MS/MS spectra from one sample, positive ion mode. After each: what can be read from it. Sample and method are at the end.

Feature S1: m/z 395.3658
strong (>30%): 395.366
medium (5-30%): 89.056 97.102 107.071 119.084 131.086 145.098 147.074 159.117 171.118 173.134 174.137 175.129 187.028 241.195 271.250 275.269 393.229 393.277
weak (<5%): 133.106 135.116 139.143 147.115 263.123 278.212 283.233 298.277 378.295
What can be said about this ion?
Ion formula probably C29H47+. A better scan would help confirm this. Retention 430 s.

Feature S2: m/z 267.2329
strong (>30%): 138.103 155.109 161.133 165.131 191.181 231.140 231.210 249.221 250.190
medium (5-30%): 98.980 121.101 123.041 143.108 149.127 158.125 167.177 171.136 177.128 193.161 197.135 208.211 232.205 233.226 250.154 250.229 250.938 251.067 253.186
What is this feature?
Ion formula C17H31O2+; adduct and structure open. A better scan would help confirm this. Retention 426 s.

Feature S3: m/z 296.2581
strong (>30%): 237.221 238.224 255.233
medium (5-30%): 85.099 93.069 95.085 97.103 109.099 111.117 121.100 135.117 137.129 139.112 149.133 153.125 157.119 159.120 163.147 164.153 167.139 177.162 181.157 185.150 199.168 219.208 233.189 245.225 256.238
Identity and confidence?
Ion formula probably C18H34NO2+. A better scan would help confirm this. Confidence 0.88. Retention 430 s.
Annotated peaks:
255.233 C16H31O2+
237.221 C16H29O+
233.189 C16H25O+
199.168 C12H23O2+
177.162 C13H21+
163.147 C12H19+
149.133 C11H17+
139.112 C9H15O+
135.117 C10H15+
121.100 C9H13+
111.117 C8H15+
95.085 C7H11+
93.069 C7H9+

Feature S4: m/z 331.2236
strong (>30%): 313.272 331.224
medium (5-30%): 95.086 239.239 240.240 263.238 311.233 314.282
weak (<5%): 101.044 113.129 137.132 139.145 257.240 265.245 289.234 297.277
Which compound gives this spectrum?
Ion formula probably C19H32NaO3+. Another ion of the same compound would help confirm this. Retention 426 s.

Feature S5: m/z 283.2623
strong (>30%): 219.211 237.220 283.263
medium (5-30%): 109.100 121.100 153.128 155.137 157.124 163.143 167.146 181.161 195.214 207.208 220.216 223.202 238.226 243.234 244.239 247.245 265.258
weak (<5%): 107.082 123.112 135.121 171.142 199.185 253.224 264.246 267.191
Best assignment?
C18H35O2+; most likely C18H34O2 as [M+H]+. No structure assigned. Class: Fatty Acyls. A better scan would help confirm this. Confidence 0.85. Retention 431 s.
Annotated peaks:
283.263 C18H35O2+ (precursor)
237.220 C16H29O+
219.211 C16H27+
153.128 C10H17O+
121.100 C9H13+
109.100 C8H13+

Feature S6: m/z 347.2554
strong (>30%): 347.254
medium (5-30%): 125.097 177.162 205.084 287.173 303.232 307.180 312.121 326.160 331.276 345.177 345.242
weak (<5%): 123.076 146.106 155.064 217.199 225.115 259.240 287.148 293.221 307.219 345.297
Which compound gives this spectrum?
Ion formula C20H36NaO3+; adduct and structure open. Another ion of the same compound would help confirm this. Retention 430 s.

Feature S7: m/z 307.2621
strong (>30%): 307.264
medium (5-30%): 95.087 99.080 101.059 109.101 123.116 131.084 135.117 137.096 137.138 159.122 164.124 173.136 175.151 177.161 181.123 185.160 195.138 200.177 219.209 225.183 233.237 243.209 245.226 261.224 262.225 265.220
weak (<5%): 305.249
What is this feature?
Ion formula C20H35O2+; adduct and structure open. Possibly formed in the source. Retention 430 s.

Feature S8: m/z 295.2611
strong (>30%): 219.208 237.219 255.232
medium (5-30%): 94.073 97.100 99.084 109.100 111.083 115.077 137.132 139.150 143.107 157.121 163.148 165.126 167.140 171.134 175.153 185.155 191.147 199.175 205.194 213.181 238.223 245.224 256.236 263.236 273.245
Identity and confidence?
Tentatively the lipid FA 18:2 methyl ester (C19H34O2, [M+H]+). A better scan would help confirm this. Confidence 0.54. Retention 429 s.
Annotated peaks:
263.236 C18H31O+
255.232 C16H31O2+
245.224 C18H29+
205.194 C15H25+
185.155 C11H21O2+
165.126 C11H17O+
163.148 C12H19+
157.121 C9H17O2+
143.107 C8H15O2+
137.132 C10H17+
109.100 C8H13+
97.100 C7H13+

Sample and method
Organism or sample type: Homo sapiens
Instrument: maXis
Preparation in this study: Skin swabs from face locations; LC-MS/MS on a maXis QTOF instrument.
Time: day 1, 4 hours after first use
Material: facial skin swab
Treatment: Colgate facial cleanser
Data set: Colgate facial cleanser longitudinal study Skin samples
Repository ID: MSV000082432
